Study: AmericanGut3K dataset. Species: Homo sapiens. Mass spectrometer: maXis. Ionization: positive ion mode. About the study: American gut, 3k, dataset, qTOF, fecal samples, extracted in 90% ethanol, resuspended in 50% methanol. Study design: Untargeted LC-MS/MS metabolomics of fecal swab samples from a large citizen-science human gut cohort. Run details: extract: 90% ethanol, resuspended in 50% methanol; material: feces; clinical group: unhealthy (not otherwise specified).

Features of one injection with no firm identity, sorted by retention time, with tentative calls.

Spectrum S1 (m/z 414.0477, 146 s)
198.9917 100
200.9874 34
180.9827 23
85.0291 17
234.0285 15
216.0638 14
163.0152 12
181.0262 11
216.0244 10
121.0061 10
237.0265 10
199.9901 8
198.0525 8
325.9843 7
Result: [M+NH4]+ of C12H19Cl3O8; probably Sucralose, OCC1OC(OC2(CCl)OC(CCl)C(O)C2O)C(O)C(O)C1Cl or a near isomer. Estimated probability 0.76.
Structure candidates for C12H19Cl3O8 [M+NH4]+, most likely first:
Sucralose, OCC1OC(OC2(CCl)OC(CCl)C(O)C2O)C(O)C(O)C1Cl (0.36)
OCC1OC(CCl)(OC2OC(CCl)C(Cl)C(O)C2O)C(O)C1O (0.11)
OC1C(CCl)OC(OC2(CCl)OC(CCl)C(O)C2O)C(O)C1O (0.11)
not listed (0.42)
Peak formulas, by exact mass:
85.0291 = C4H5O2+
163.0152 = C6H8ClO3+
181.0262 = C6H10ClO4+
198.0525 = C6H13ClNO4+
198.9917 = C6H9Cl2O3+
200.9874 = C9H7Cl2O+
216.0638 = C6H15ClNO5+
234.0285 = C6H14Cl2NO4+

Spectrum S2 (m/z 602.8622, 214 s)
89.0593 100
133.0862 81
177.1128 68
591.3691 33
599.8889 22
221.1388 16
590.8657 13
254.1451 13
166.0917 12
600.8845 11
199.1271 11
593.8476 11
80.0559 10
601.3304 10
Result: Fragments with one fitting formula: 133.0862 C6H13O3+, 89.0593 C4H9O2+. Formula: undetermined. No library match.

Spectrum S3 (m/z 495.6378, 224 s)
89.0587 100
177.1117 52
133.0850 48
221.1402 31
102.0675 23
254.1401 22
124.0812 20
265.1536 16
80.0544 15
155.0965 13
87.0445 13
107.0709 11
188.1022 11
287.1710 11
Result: Formula: undetermined. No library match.

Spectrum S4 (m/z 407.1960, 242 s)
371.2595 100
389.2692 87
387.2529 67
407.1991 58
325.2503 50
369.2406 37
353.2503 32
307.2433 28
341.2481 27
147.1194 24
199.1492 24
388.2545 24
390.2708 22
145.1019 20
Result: Formula: undetermined. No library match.

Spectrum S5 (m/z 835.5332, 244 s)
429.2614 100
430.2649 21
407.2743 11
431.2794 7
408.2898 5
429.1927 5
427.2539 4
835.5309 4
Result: The ion is C48H76NaO10+. This scan alone may not settle the call. Estimated probability 0.98.
Peak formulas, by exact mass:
427.2539 = C19H39O10+
429.2614 = C24H38NaO5+
431.2794 = C26H39O5+
835.5309 = precursor

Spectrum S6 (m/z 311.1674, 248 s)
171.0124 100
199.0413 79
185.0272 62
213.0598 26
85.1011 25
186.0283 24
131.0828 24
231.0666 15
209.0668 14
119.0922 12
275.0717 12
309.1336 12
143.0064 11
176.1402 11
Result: Tentative composition C17H27O3S+. This scan alone may not settle the call.

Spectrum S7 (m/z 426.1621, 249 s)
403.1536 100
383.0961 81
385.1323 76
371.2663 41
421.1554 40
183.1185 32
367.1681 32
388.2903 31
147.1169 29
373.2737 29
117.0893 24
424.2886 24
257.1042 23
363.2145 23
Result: Fragments with one fitting formula: 147.1169 C11H15+. Formula: undetermined. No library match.

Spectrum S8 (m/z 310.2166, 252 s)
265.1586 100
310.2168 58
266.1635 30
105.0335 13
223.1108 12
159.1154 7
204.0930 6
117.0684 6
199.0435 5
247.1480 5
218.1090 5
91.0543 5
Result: The ion is C21H28NO+. This scan alone may not settle the call. Estimated probability 0.97.
Peak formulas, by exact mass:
91.0543 = C7H7+
105.0335 = C7H5O+
223.1108 = C16H15O+ (C5H13N lost)
247.1480 = C19H19+ (C2H9NO lost)
265.1586 = C19H21O+ (C2H7N lost)
310.2168 = precursor

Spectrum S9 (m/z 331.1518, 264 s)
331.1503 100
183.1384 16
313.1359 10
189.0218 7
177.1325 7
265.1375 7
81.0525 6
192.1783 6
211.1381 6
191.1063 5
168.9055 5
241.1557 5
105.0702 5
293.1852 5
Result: The ion is C17H24NaO5+. This ion alone may not settle the call.

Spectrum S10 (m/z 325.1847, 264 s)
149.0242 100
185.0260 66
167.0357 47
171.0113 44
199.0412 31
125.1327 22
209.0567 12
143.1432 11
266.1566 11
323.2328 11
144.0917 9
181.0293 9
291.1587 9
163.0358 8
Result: Fragments with one fitting formula: 143.1432 C9H19O+, 125.1327 C9H17+. Formula: undetermined. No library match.

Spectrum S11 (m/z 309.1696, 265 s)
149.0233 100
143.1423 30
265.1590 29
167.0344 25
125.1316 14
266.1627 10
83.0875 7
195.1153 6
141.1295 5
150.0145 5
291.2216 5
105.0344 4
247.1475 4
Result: Tentative composition C17H25O5+. This ion alone may not settle the call. Estimated probability 0.88.
Peak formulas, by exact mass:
105.0344 = C7H5O+
125.1316 = C9H17+
143.1423 = C9H19O+
149.0233 = C8H5O3+
167.0344 = C8H7O4+

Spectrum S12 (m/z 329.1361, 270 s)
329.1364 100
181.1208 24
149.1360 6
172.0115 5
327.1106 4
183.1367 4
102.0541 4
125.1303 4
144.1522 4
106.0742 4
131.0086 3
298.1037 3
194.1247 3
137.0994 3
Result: The ion is C17H22NaO5+. This ion alone may not settle the call.

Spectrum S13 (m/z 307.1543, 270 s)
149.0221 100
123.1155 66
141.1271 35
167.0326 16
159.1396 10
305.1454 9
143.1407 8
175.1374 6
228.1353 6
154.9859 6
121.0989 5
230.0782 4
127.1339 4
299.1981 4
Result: Likely formula C17H22O5 ([M+H]+, ion C17H23O5+).

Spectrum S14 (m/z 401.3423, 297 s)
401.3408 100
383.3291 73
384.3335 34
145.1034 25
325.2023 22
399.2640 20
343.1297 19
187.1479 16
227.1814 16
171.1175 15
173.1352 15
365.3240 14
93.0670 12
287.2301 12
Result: Tentative composition C27H45O2+.

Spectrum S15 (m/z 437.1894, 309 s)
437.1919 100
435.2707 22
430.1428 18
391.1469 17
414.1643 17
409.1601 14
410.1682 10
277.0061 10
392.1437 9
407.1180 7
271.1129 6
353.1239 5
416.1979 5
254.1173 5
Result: Losses from the precursor: C2H6O to 391.1469. Formula: undetermined. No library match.
